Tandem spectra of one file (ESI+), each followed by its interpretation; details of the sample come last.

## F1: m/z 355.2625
81.070 4 [C6H9+]
95.085 4 [C7H11+]
105.070 4 [C8H9+]
107.085 4 [C8H11+]
121.101 3 [C9H13+]
123.044 5 [C7H7O2+]
131.086 3 [C10H11+]
133.101 3 [C10H13+]
135.117 2 [C10H15+]
145.101 5 [C11H13+]
147.117 5 [C11H15+]
159.117 7 [C12H15+]
161.132 4 [C12H17+]
198.965 4
199.149 4 [C15H19+]
213.164 6 [C16H21+]
227.179 3 [C17H23+]
233.081 6
241.195 6 [C18H25+]
242.954 13
245.153 2 [C16H21O2+]
255.211 3 [C19H27+]
259.169 3 [C17H23O2+]
314.101 4
319.243 6
337.108 8
337.250 13
355.263 100 [precursor]
Likely formula C24H38O4 ([M+H-2H2O]+, ion C24H35O2+). Confidence 0.84. Eluted at 12.3 min.

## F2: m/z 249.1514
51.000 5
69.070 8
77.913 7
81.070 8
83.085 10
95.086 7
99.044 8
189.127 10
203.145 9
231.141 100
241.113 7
Precursor loses H2O to 231.141. Formula candidates: C12H25O3S+, score 0.89. The first would be C12H24O3S as [M+H]+. If C12H25O3S+: fragments: 231.141 C12H23O2S+, 99.044 C5H7O2+, 95.086 C7H11+, 83.085 C6H11+, 81.070 C6H9+, 69.070 C5H9+. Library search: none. Eluted at 12.3 min.

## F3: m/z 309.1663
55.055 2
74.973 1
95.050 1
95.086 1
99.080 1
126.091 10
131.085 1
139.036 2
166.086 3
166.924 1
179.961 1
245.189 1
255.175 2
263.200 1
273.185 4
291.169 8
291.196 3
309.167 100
By mass alone: 131.085 C10H11+, 126.091 C7H12NO+, 99.080 C6H11O+, 95.086 C7H11+, 55.055 C4H7+. No formula scored well. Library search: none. Eluted at 12.6 min.

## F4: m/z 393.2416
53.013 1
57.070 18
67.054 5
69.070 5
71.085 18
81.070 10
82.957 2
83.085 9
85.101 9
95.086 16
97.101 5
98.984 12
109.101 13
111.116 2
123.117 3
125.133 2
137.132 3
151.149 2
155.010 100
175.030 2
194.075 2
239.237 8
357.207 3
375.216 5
By mass alone: 109.101 C8H13+, 97.101 C7H13+, 95.086 C7H11+, 85.101 C6H13+, 83.085 C6H11+, 81.070 C6H9+, 71.085 C5H11+, 57.070 C4H9+. No formula scored well. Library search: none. Eluted at 12.7 min.

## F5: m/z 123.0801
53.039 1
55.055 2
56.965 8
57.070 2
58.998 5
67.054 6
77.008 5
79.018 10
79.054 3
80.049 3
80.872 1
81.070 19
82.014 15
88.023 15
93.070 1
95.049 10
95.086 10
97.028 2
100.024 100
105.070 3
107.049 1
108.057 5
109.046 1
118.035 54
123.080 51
Likely formula C8H10O ([M+H]+, ion C8H11O+). Some main peaks are unassigned, so the spectrum may be mixed. Eluted at 12.7 min.

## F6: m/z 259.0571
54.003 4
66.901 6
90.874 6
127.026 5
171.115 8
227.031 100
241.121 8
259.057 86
Precursor loses CH4O to 227.031. Formula candidates: C7H16O8P+, score 0.32. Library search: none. Eluted at 13.1 min.

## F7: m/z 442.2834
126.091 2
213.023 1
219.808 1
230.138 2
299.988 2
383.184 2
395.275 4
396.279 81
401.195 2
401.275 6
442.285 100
Precursor loses CH2O2 to 396.279. Formula candidates: C21H46ClNO4P+, score 0.14. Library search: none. Eluted at 13.1 min.

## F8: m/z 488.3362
70.065 6 [C4H8N+]
86.096 3
104.107 3
114.859 3
114.907 3
148.003 4
179.108 2
184.074 13 [C9H12O4+•]
271.203 14
381.277 17 [C26H37O2+]
410.306 19 [C27H40NO2+]
428.315 100 [C27H42NO3+]
445.252 3
447.270 9
466.803 3
470.325 10 [C29H44NO4+]
488.339 75 [precursor]
Likely formula C29H45NO5 ([M+H]+, ion C29H46NO5+). Confidence 0.88. Eluted at 13.2 min.

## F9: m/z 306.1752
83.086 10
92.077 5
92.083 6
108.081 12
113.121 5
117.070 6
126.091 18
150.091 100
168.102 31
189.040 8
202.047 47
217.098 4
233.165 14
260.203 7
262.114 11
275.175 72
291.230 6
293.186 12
By mass alone: 126.091 C7H12NO+, 108.081 C7H10N+, 83.086 C6H11+. No formula scored well. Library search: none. Eluted at 13.2 min.

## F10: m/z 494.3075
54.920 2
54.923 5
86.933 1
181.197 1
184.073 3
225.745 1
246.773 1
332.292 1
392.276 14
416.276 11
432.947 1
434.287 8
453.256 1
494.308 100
Precursor loses C2H4O2 to 434.287. Formula candidates: C25H45NNaO7+, score 0.28. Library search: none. Eluted at 13.2 min.

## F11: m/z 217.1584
67.054 4 [C5H7+]
79.054 3 [C6H7+]
81.070 5 [C6H9+]
83.085 4 [C6H11+]
91.054 5 [C7H7+]
93.070 5 [C7H9+]
95.085 6 [C7H11+]
97.101 4 [C7H13+]
105.070 5 [C8H9+]
107.049 5 [C7H7O+]
107.085 6 [C8H11+]
117.038 3
117.070 6 [C9H9+]
119.085 11 [C9H11+]
121.065 7 [C8H9O+]
121.101 4 [C9H13+]
122.070 3
129.070 10 [C10H9+]
131.085 9 [C10H11+]
133.101 7 [C10H13+]
143.086 4 [C11H11+]
145.101 4 [C11H13+]
157.101 9 [C12H13+]
171.116 6 [C13H15+]
173.133 4 [C13H17+]
199.149 14
217.158 100 [precursor]
The ion is C15H21O+. Confidence 1.00. Eluted at 13.3 min.

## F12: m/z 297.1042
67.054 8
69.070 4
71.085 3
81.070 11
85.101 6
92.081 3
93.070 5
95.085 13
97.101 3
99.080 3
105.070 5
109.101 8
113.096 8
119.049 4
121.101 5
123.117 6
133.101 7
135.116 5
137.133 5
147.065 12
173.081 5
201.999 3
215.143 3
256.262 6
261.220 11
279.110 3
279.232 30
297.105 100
By mass alone: 173.081 C8H13O4+, 147.065 C6H11O4+, 133.101 C10H13+, 113.096 C7H13O+, 105.070 C8H9+, 99.080 C6H11O+, 97.101 C7H13+, 95.085 C7H11+, 93.070 C7H9+, 85.101 C6H13+, 81.070 C6H9+, 71.085 C5H11+, 69.070 C5H9+, 67.054 C5H7+. No formula scored well. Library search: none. Eluted at 13.3 min.

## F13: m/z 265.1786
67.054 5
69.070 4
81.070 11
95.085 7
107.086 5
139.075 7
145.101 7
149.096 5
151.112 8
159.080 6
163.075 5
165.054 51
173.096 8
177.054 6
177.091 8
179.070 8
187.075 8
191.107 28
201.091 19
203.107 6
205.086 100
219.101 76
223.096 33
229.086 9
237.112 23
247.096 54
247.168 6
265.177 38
Ion formula probably C16H25O3+. A better scan would help confirm this. Eluted at 13.4 min.

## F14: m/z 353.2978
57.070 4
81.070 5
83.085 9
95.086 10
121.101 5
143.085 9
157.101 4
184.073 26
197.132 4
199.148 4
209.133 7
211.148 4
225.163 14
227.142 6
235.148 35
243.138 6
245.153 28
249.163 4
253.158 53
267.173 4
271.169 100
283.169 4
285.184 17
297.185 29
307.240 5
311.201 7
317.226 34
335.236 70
By mass alone: 143.085 C11H11+, 121.101 C9H13+, 95.086 C7H11+, 83.085 C6H11+, 81.070 C6H9+. No formula scored well. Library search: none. Eluted at 13.5 min.

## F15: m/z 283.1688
69.070 2
81.070 3
95.086 4
107.049 100 [C7H7O+]
109.101 2
114.091 2
119.049 4
121.101 2
131.118 5
133.065 10 [C9H9O+]
135.117 3
146.007 2
147.081 7 [C10H11O+]
151.111 3
165.054 5
169.049 2
187.076 3
189.127 13 [C13H17O+]
191.107 10 [C12H15O2+]
201.092 3
205.086 7
219.101 21
223.096 14
229.085 3
237.111 19
247.096 19
265.106 19
283.167 13 [precursor]
Likely formula C19H22O2 ([M+H]+, ion C19H23O2+). Confidence 0.78. Eluted at 13.5 min.
Possible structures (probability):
- Centrolobol, Oc1ccc(CCCCC(O)CCc2ccc(O)cc2)cc1 as [M+H-H2O]+, p=0.05
- 4-[1-(4-hydroxyphenyl)-4-methylcyclohexyl]phenol, CC1CCC(c2ccc(O)cc2)(c2ccc(O)cc2)CC1 as [M+H]+, p=0.04
- 4-[1-(4-hydroxyphenyl)-3-methylcyclohexyl]phenol, CC1CCCC(c2ccc(O)cc2)(c2ccc(O)cc2)C1 as [M+H]+, p=0.04
- something else, p=0.87

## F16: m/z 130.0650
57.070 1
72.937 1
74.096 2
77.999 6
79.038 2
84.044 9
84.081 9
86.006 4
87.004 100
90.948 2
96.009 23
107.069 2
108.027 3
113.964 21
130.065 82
No formula scored well. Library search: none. Eluted at 13.5 min.

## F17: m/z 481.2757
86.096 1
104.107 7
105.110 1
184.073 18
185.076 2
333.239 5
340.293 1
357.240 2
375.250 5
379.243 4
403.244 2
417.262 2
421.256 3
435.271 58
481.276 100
Precursor loses CH2O2 to 435.271. By mass alone: 104.107 C5H14NO+. No formula scored well. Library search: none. Eluted at 13.6 min.

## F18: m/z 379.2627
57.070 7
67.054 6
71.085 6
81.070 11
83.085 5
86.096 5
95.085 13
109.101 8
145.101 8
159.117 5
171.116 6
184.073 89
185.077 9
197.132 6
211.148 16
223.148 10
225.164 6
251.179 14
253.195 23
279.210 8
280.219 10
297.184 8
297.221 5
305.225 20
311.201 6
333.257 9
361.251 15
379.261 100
Precursor loses CH2O2 to 333.257. By mass alone: 171.116 C13H15+, 159.117 C12H15+, 145.101 C11H13+, 109.101 C8H13+, 95.085 C7H11+, 86.096 C5H12N+, 83.085 C6H11+, 81.070 C6H9+, 71.085 C5H11+, 67.054 C5H7+, 57.070 C4H9+. No formula scored well. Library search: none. Eluted at 13.7 min.

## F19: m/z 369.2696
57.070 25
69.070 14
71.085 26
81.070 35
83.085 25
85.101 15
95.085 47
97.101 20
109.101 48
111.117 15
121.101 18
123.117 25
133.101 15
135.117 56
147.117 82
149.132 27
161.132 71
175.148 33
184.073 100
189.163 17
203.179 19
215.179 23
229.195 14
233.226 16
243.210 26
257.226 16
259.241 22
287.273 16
By mass alone: 161.132 C12H17+, 149.132 C11H17+, 147.117 C11H15+, 135.117 C10H15+, 133.101 C10H13+, 123.117 C9H15+, 121.101 C9H13+, 111.117 C8H15+, 109.101 C8H13+, 97.101 C7H13+, 95.085 C7H11+, 85.101 C6H13+, 83.085 C6H11+, 81.070 C6H9+, 71.085 C5H11+, 69.070 C5H9+, 57.070 C4H9+. No formula scored well. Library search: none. Eluted at 13.7 min.

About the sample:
Source: Homo sapiens
Treatment: omnivore diet
Extract: lyophilized
Method: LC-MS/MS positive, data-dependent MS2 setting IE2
Material: stool
Title: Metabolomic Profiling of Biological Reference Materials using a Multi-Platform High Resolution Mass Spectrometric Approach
